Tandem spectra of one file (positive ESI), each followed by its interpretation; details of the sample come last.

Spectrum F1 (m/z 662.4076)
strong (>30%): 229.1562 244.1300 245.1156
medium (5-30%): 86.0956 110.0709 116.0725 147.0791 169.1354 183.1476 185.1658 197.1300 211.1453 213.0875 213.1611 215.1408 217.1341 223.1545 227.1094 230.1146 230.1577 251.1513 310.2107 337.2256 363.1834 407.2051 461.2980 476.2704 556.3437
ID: Fragments with one fitting formula: 86.0956 C5H12N+. tR 5.2 min.

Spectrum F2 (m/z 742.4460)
strong (>30%): 155.0808 [C7H11N2O2+] 183.1484 [C10H19N2O+] 211.1441 [C11H19N2O2+] 231.1711 [C11H23N2O3+] 324.2289 399.2029 441.3073 512.2867 [C27H38N5O5+] 625.3718 742.4480 [C38H60N7O8+ precursor]
medium (5-30%): 127.0867 [C6H11N2O+] 212.1484 217.1322 [C13H17N2O+] 229.1549 [C11H21N2O3+] 230.1141 244.1304 245.1245 [C9H17N4O4+] 268.1669 274.1567 284.1368 302.1502 [C16H20N3O3+] 325.2320 371.2083 442.3132 484.2917 513.2903 597.3765 626.3707
ID: [M+H]+ of C38H59N7O8; a weak lead is CCC(C)C(NC(=O)C(NC(=O)C1CCCN1C(=O)C(Cc1ccccc1)NC(=O)C1CCCN1C(=O)CN)C(C)CC)C(=O)NC(C(=O)O)C(C)C or something close to it. Likely class: Polypeptides. tR 5.2 min.
Structure candidates for C38H59N7O8 [M+H]+, most likely first: CCC(C)C(NC(=O)C(NC(=O)C1CCCN1C(=O)C(Cc1ccccc1)NC(=O)C1CCCN1C(=O)CN)C(C)CC)C(=O)NC(C(=O)O)C(C)C (0.42); CCC(C)C(NC(=O)C1CCCN1C(=O)C(Cc1ccccc1)NC(=O)C1CCCN1C(=O)CN)C(=O)NC(CC(C)C)C(=O)NC(C(=O)O)C(C)C (0.12); other (0.46)

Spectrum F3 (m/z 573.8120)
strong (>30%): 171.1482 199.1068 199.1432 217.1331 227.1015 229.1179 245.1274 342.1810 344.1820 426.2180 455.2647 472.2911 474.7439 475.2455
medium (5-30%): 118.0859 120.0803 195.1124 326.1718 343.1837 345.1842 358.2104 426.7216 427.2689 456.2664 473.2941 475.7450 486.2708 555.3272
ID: Fragments with one fitting formula: 120.0803 C8H10N+, 118.0859 C5H12NO2+. tR 5.0 min.

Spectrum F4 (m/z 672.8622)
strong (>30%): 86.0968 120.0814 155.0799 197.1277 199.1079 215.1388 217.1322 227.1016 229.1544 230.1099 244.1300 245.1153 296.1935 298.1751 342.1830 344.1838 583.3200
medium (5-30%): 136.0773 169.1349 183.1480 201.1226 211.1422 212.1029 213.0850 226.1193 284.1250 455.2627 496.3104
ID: Fragments with one fitting formula: 120.0814 C8H10N+, 86.0968 C5H12N+. tR 5.2 min.

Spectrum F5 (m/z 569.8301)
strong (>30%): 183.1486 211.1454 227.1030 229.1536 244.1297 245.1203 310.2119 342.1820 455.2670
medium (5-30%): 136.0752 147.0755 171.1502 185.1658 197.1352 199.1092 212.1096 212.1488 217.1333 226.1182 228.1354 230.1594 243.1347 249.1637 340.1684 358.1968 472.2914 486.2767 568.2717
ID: Fragments with one fitting formula: 171.1502 C9H19N2O+, 147.0755 C5H11N2O3+. tR 5.2 min.

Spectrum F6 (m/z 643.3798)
strong (>30%): 155.0820 [C7H11N2O2+] 183.1494 [C10H19N2O+] 211.1443 [C11H19N2O2+] 342.2387 [C17H32N3O4+]
medium (5-30%): 120.0797 [C8H10N+] 127.0873 [C6H11N2O+] 184.1545 212.1460 217.1319 229.1555 [C11H21N2O3+] 230.1148 244.1318 [C15H18NO2+] 245.1299 245.1861 [C12H25N2O3+] 252.1357 274.1595 [C20H20N+] 284.1408 302.1512 343.2448 371.2107 399.2027 [C21H27N4O4+] 400.2042 484.2910 489.3072 512.2900 643.3782 [C33H51N6O7+ precursor]
weak (<5%): 136.0762 [C8H10NO+] 583.3225 [C30H43N6O6+ (C3H8O lost)]
ID: [M+H]+ of C33H50N6O7; a weak lead is CCC(C)C(NC(=O)C1CCCN1C(=O)C(Cc1ccccc1)NC(=O)C1CCCN1C(=O)CN)C(=O)NC(CC(C)C)C(=O)O or something close to it. tR 5.0 min.
Structure candidates for C33H50N6O7 [M+H]+, most likely first: CCC(C)C(NC(=O)C(NC(=O)C1CCCN1C(=O)C(Cc1ccccc1)NC(=O)C1CCCN1C(=O)CN)C(C)CC)C(=O)O (0.09); CCC(C)C(NC(=O)C1CCCN1C(=O)C(Cc1ccccc1)NC(=O)C1CCCN1C(=O)CN)C(=O)NC(CC(C)C)C(=O)O (0.03); other (0.88)

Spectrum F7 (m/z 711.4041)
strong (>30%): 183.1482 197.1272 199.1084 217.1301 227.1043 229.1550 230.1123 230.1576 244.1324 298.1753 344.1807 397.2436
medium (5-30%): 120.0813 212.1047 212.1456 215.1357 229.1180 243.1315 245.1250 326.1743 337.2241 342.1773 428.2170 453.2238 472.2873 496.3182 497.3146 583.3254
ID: Fragments with one fitting formula: 120.0813 C8H10N+. tR 5.5 min.

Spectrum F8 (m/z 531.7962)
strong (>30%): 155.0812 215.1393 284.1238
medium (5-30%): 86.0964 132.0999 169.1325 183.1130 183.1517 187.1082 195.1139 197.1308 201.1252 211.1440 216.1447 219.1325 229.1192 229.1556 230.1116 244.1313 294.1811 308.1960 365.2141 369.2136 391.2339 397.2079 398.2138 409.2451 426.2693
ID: Fragments with one fitting formula: 86.0964 C5H12N+. tR 4.9 min.

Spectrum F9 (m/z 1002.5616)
strong (>30%): 383.2292 627.3495 1002.5613 [C52H76N9O11+ precursor]
medium (5-30%): 213.1593 [C11H21N2O2+] 217.1336 [C13H17N2O+] 229.1542 [C11H21N2O3+] 245.1280 [C14H17N2O2+] 286.1764 376.2218 384.2326 399.2044 408.1906 530.2996 592.3482 620.3435 628.3528 790.4107 791.4154
weak (<5%): 136.0750 261.1230 380.1971 388.1869 473.2772 629.3569 774.4177
ID: Likely formula C52H75N9O11 ([M+H]+, ion C52H76N9O11+). tR 5.3 min.

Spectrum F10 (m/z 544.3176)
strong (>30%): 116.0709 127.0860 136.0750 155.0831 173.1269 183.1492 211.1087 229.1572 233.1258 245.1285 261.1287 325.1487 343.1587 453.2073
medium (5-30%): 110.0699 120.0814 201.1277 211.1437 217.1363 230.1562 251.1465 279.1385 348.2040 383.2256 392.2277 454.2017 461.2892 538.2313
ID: Fragments with one fitting formula: 120.0814 C8H10N+, 116.0709 C5H10NO2+. tR 5.4 min.

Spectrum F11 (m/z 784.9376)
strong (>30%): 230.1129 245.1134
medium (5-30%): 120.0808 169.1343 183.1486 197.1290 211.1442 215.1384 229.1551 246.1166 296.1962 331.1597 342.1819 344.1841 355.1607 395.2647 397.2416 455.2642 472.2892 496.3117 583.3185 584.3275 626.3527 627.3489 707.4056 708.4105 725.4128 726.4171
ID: Fragments with one fitting formula: 169.1343 C9H17N2O+, 120.0808 C8H10N+. tR 5.1 min.

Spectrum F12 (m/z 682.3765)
strong (>30%): 229.1544 [C11H21N2O3+] 244.1295
medium (5-30%): 129.1033 [C6H13N2O+] 147.0748 155.0799 183.1490 [C10H19N2O+] 197.1297 [C10H17N2O2+] 211.1454 [C11H19N2O2+] 215.1387 [C10H19N2O3+] 217.1332 [C13H17N2O+] 226.1196 226.1563 227.1024 230.1181 [C14H16NO2+] 245.1319 310.2176 324.2291 340.1329 438.3072 634.4271
weak (<5%): 130.0501 [C5H8NO3+] 169.1319 213.0890 230.1572 246.1336 284.1265 307.2107 635.4358
ID: Ion formula probably C31H52N7O10+. tR 5.2 min.

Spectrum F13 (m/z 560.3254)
strong (>30%): 213.0835 [C4H13N4O6+] 215.1371 226.1194 229.1542 [C11H21N2O3+] 245.1292 [C14H17N2O2+] 339.2047 [C16H27N4O4+] 341.1804 344.1862 440.2496 [C20H34N5O6+] 468.2412
medium (5-30%): 102.0574 120.0798 [C8H10N+] 129.1031 [C6H13N2O+] 136.0750 [C8H10NO+] 169.1328 [C9H17N2O+] 185.0936 197.1281 [C10H17N2O2+] 198.1226 [C9H16N3O2+] 199.1080 [C9H15N2O3+] 201.1227 [C9H17N2O3+] 217.1355 227.1048 243.1390 [C16H19O2+] 244.1300 340.2029 342.1818 383.2256 455.2621
ID: Ion formula probably C25H46N5O9+. This spectrum alone may not be enough to confirm it. tR 5.1 min.

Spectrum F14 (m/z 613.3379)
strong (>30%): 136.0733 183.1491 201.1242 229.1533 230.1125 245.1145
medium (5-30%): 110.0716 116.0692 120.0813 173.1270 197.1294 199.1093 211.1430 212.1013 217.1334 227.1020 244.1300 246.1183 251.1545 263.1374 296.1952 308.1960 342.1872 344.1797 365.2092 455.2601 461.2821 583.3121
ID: Fragments with one fitting formula: 120.0813 C8H10N+, 116.0692 C5H10NO2+. tR 5.2 min.

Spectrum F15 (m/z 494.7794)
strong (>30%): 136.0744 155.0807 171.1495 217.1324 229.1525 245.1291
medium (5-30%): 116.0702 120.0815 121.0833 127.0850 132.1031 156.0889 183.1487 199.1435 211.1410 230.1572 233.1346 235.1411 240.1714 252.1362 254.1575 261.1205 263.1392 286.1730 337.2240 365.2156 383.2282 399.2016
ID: Fragments with one fitting formula: 120.0815 C8H10N+, 116.0702 C5H10NO2+. tR 5.0 min.

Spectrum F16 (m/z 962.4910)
strong (>30%): 326.1709 548.2696 792.3882 793.3936 962.4921 [C48H68N9O12+ precursor]
medium (5-30%): 217.1328 [C13H17N2O+] 227.1018 245.1278 [C14H17N2O2+] 268.1647 [C13H22N3O3+] 298.1756 322.1746 327.1727 387.2377 415.2328 445.2437 471.2228 473.2382 542.2957 549.2730 570.2909 571.2939 641.3252 695.3384 717.3578 740.3947 741.3966 794.3915 887.4621 [C46H63N8O10+ (C2H5NO2 lost)]
ID: Likely formula C48H67N9O12 ([M+H]+, ion C48H68N9O12+). A better scan would help confirm this. tR 5.0 min.
Structure candidates for C48H67N9O12 [M+H]+, most likely first: CC(NC(=O)C(N)C(C)C)C(=O)N1CCCC1C(=O)NC(Cc1ccccc1)C(=O)N1CCCC1C(=O)NC(CCC(=O)O)C(=O)NC(C(=O)NC(Cc1ccccc1)C(=O)NCC(=O)O)C(C)C (in silico) (0.10); other (0.90)

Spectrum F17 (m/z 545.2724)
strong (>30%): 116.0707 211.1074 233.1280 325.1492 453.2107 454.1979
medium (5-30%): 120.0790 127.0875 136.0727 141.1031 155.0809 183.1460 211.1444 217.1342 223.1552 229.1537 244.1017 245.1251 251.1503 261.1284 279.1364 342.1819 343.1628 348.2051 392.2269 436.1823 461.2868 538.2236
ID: Fragments with one fitting formula: 141.1031 C7H13N2O+, 127.0875 C6H11N2O+, 116.0707 C5H10NO2+. tR 5.2 min.

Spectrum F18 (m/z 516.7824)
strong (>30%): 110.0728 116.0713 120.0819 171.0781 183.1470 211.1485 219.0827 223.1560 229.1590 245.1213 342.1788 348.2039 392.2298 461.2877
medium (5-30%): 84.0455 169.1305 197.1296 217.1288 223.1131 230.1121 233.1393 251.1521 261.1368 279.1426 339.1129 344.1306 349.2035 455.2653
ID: Fragments with one fitting formula: 116.0713 C5H10NO2+, 84.0455 C4H6NO+. tR 5.1 min.

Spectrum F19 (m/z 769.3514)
strong (>30%): 769.3511 [C39H50N6NaO9+ precursor]
medium (5-30%): 672.2968
weak (<5%): 116.0713 [C5H10NO2+] 183.1496 [C10H19N2O+] 197.1285 211.1442 215.1380 [C10H19N2O3+] 229.1535 233.1268 244.1297 245.1272 261.1196 263.1388 326.2101 340.1674 376.1816 398.1723 473.2750 509.2375 510.2431 511.2472 527.2828 626.2954 627.3052 654.2903 668.8937 673.3039 725.3546
ID: Likely formula C39H50N6O9 ([M+Na]+, ion C39H50N6NaO9+). Another ion of the same compound would help confirm this. tR 5.3 min.

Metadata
Sample origin: Staphylococcus aureus
Instrument: impact
Sample: method: positive polarity, MS2; time: 1.0 h; medium: CA-MHB; strain: TCH1516
Study: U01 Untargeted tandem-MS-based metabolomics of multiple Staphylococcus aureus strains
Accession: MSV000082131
